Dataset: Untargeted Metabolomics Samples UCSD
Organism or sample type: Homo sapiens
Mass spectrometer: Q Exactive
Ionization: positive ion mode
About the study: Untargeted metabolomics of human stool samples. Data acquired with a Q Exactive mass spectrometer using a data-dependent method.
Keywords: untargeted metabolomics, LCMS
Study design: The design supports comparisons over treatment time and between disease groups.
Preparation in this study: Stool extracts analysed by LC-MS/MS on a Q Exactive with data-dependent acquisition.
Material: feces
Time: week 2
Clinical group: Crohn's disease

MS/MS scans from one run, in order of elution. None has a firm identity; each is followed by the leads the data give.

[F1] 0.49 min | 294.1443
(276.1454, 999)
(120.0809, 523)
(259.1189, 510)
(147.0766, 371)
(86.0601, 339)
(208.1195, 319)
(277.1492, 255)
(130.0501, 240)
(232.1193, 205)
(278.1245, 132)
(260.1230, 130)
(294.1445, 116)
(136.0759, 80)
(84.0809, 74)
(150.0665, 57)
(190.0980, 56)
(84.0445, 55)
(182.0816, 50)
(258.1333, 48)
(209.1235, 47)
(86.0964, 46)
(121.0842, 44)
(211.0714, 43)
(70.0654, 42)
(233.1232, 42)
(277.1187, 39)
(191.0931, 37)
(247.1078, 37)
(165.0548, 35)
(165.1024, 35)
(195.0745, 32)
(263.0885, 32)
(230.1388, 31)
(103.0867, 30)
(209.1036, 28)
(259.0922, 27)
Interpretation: Ion formula C14H20N3O4+; adduct and structure open. This scan alone may not settle the call.

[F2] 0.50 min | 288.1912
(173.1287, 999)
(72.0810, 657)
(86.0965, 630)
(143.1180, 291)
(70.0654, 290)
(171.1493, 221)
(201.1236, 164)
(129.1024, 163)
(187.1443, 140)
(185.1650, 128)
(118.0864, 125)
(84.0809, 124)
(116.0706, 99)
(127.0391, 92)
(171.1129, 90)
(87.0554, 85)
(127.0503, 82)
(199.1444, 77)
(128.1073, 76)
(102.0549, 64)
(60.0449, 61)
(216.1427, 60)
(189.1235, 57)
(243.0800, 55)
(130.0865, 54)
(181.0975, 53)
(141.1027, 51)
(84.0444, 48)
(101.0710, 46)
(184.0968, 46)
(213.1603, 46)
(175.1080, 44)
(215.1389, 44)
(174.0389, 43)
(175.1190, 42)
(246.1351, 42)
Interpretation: Likely formula C13H25N3O4 ([M+H]+, ion C13H26N3O4+). This scan alone may not settle the call.
Assigned peaks: m/z 60.0449 C2H6NO+; m/z 70.0654 C4H8N+; m/z 72.0810 C4H10N+; m/z 84.0444 C4H6NO+; m/z 84.0809 C5H10N+; m/z 86.0965 C5H12N+; m/z 87.0554 C3H7N2O+; m/z 101.0710 C4H9N2O+; m/z 102.0549 C4H8NO2+; m/z 116.0706 C5H10NO2+; m/z 118.0864 C5H12NO2+; m/z 127.0391 C6H7O3+; m/z 127.0503 C5H7N2O2+; m/z 128.1073 C7H14NO+; m/z 129.1024 C6H13N2O+; m/z 130.0865 C6H12NO2+; m/z 141.1027 C7H13N2O+; m/z 143.1180 C7H15N2O+; m/z 171.1129 C8H15N2O2+; m/z 171.1493 C9H19N2O+; m/z 173.1287 C8H17N2O2+; m/z 175.1080 C7H15N2O3+; m/z 184.0968 C9H14NO3+; m/z 185.1650 C10H21N2O+; m/z 187.1443 C9H19N2O2+; m/z 189.1235 C8H17N2O3+ loss of C5H9NO; m/z 199.1444 C10H19N2O2+ loss of C3H7NO2; m/z 201.1236 C9H17N2O3+ loss of C4H9NO; m/z 213.1603 C11H21N2O2+ loss of C2H5NO2; m/z 215.1389 C10H19N2O3+ loss of C3H7NO

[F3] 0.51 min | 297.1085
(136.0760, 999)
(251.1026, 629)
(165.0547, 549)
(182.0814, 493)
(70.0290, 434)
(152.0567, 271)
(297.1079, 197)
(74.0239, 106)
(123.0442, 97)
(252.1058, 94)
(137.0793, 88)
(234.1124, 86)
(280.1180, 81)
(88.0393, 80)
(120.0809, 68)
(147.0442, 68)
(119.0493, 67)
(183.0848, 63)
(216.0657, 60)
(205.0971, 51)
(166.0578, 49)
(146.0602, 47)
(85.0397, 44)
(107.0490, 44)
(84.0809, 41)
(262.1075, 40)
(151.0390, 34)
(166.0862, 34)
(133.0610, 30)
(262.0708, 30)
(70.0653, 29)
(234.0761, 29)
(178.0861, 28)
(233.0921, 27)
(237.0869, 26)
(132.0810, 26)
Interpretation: [M+H]+ of C13H16N2O6; best candidate, uncertain: NC(CC(=O)NC(Cc1ccc(O)cc1)C(=O)O)C(=O)O.
Ranked candidates for C13H16N2O6 [M+H]+: NC(CC(=O)NC(Cc1ccc(O)cc1)C(=O)O)C(=O)O, p=61%; Aspartyltyrosine, NC(CC(=O)O)C(=O)NC(Cc1ccc(O)cc1)C(=O)O, p=9%; something else, p=30%
Assigned peaks: m/z 70.0290 C3H4NO+; m/z 74.0239 C2H4NO2+; m/z 84.0809 C5H10N+; m/z 85.0397 C3H5N2O+; m/z 88.0393 C3H6NO2+; m/z 107.0490 C7H7O+; m/z 119.0493 C8H7O+; m/z 120.0809 C8H10N+; m/z 123.0442 C7H7O2+; m/z 136.0760 C8H10NO+; m/z 146.0602 C9H8NO+; m/z 147.0442 C9H7O2+; m/z 165.0547 C9H9O3+; m/z 182.0814 C9H12NO3+; m/z 205.0971 C11H13N2O2+ loss of C2H4O4; m/z 216.0657 C12H10NO3+ loss of CH7NO3; m/z 251.1026 C12H15N2O4+ loss of CH2O2; m/z 297.1079 C13H17N2O6+ (precursor)

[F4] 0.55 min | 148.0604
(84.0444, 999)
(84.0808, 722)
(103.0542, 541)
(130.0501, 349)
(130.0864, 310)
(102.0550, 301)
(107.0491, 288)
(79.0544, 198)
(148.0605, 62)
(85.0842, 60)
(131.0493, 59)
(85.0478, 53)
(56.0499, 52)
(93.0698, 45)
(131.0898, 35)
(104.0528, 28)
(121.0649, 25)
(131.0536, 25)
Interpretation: [M+H]+ of C5H9NO4: glutamic acid, NC(CCC(=O)O)C(=O)O.

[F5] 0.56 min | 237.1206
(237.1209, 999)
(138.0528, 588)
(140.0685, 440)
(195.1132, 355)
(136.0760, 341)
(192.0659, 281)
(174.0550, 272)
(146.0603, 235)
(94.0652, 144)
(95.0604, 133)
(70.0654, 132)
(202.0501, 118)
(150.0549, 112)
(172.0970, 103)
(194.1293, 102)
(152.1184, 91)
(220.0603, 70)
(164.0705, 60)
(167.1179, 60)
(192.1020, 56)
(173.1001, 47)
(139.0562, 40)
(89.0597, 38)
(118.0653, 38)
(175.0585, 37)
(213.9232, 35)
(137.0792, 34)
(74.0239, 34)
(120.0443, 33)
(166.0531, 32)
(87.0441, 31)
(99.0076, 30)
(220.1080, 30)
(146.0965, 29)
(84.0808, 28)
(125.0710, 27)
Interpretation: [M+Na]+ of C10H18N2O3; probably Valylproline, CC(C)C(N)C(=O)N1CCCC1C(=O)O or a near isomer. Class: Carboxylic acids and derivatives. Another ion of the same compound would help confirm this.
Assigned peaks: m/z 70.0654 C4H8N+; m/z 74.0239 C2H4NO2+; m/z 84.0808 C5H10N+; m/z 87.0441 C4H7O2+; m/z 89.0597 C4H9O2+; m/z 94.0652 C6H8N+; m/z 95.0604 C5H7N2+; m/z 99.0076 C4H3O3+; m/z 118.0653 C8H8N+; m/z 120.0443 C7H6NO+; m/z 125.0710 C6H9N2O+; m/z 136.0760 C8H10NO+; m/z 138.0528 C5H9NNaO2+ loss of C5H9NO; m/z 140.0685 C5H11NNaO2+ loss of C5H7NO; m/z 146.0603 C9H8NO+ loss of CH10NNaO2; m/z 146.0965 C10H12N+ loss of H6NNaO3; m/z 150.0549 C8H8NO2+ loss of C2H10NNaO; m/z 164.0705 C9H10NO2+ loss of CH8NNaO; m/z 167.1179 C9H15N2O+ loss of CH3NaO2; m/z 172.0970 C8H14NO3+ loss of C2H4NNa; m/z 195.1132 C10H15N2O2+ loss of H3NaO; m/z 237.1209 C10H18N2NaO3+ (precursor)

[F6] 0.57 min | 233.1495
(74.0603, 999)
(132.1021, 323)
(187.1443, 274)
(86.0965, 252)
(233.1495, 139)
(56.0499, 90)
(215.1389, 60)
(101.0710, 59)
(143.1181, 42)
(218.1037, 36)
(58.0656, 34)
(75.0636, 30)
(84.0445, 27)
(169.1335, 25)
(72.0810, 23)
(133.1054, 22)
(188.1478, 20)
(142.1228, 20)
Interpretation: Likely formula C10H20N2O4 ([M+H]+, ion C10H21N2O4+). Class: Carboxylic acids and derivatives.
Ranked candidates for C10H20N2O4 [M+H]+: Threonylleucine, CC(C)CC(NC(=O)C(N)C(C)O)C(=O)O, p=30%; Thr-Ile, CCC(C)C(NC(=O)C(N)C(C)O)C(=O)O, p=10%; something else, p=60%
Assigned peaks: m/z 56.0499 C3H6N+; m/z 74.0603 C3H8NO+; m/z 86.0965 C5H12N+; m/z 101.0710 C4H9N2O+; m/z 132.1021 C6H14NO2+; m/z 143.1181 C7H15N2O+ loss of C3H6O3; m/z 187.1443 C9H19N2O2+ loss of CH2O2; m/z 215.1389 C10H19N2O3+ loss of H2O; m/z 233.1495 C10H21N2O4+ (precursor)

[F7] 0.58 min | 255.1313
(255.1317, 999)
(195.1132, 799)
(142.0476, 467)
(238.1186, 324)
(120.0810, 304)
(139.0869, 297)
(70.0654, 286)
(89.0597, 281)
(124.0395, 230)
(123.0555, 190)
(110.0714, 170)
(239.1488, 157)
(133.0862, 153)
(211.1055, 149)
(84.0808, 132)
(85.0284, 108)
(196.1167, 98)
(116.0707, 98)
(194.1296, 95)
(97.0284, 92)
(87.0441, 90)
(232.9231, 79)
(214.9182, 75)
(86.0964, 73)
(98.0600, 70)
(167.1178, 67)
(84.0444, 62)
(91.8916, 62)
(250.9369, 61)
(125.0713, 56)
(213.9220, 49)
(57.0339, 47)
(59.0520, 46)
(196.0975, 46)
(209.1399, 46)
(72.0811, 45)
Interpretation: Likely formula C10H20N2O4 ([M+Na]+, ion C10H20N2NaO4+). Class: Carboxylic acids and derivatives. This scan alone may not settle the call.
Assigned peaks: m/z 57.0339 C3H5O+; m/z 70.0654 C4H8N+; m/z 72.0811 C4H10N+; m/z 84.0444 C4H6NO+; m/z 84.0808 C5H10N+; m/z 85.0284 C4H5O2+; m/z 86.0964 C5H12N+; m/z 87.0441 C4H7O2+; m/z 89.0597 C4H9O2+; m/z 97.0284 C5H5O2+; m/z 98.0600 C5H8NO+; m/z 116.0707 C5H10NO2+; m/z 120.0810 C8H10N+; m/z 123.0555 C6H7N2O+; m/z 124.0395 C6H6NO2+; m/z 125.0713 C6H9N2O+; m/z 133.0862 C6H13O3+; m/z 139.0869 C7H11N2O+; m/z 142.0476 C4H9NNaO3+; m/z 167.1178 C9H15N2O+ loss of CH5NaO3; m/z 195.1132 C10H15N2O2+ loss of H5NaO2; m/z 196.0975 C10H14NO3+ loss of H6NNaO; m/z 211.1055 C8H16N2NaO3+ loss of C2H4O; m/z 255.1317 C10H20N2NaO4+ (precursor)

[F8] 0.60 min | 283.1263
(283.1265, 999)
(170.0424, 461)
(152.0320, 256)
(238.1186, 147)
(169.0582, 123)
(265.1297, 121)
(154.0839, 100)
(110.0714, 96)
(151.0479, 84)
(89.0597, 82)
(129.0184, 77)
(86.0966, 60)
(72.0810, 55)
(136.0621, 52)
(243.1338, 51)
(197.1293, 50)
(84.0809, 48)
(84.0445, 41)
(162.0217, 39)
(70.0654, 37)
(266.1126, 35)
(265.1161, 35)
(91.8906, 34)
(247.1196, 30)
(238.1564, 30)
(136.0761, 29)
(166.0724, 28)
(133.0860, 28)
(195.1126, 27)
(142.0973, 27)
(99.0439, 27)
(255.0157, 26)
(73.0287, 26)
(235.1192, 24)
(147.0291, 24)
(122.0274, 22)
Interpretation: Best ion formula, uncertain: C11H20N2NaO5+. Class: Carboxylic acids and derivatives.
Assigned peaks: m/z 70.0654 C4H8N+; m/z 72.0810 C4H10N+; m/z 73.0287 C3H5O2+; m/z 84.0445 C4H6NO+; m/z 84.0809 C5H10N+; m/z 86.0966 C5H12N+; m/z 89.0597 C4H9O2+; m/z 99.0439 C5H7O2+; m/z 129.0184 C5H5O4+; m/z 133.0860 C6H13O3+; m/z 136.0761 C8H10NO+; m/z 147.0291 C5H7O5+; m/z 151.0479 C5H8N2NaO2+; m/z 152.0320 C5H7NNaO3+; m/z 154.0839 C6H13NNaO2+; m/z 169.0582 C5H10N2NaO3+; m/z 170.0424 C5H9NNaO4+; m/z 195.1126 C10H15N2O2+ loss of CH5NaO3; m/z 197.1293 C10H17N2O2+ loss of CH3NaO3; m/z 243.1338 C11H19N2O4+ loss of HNaO; m/z 265.1161 C11H18N2NaO4+ loss of H2O; m/z 283.1265 C11H20N2NaO5+ (precursor)
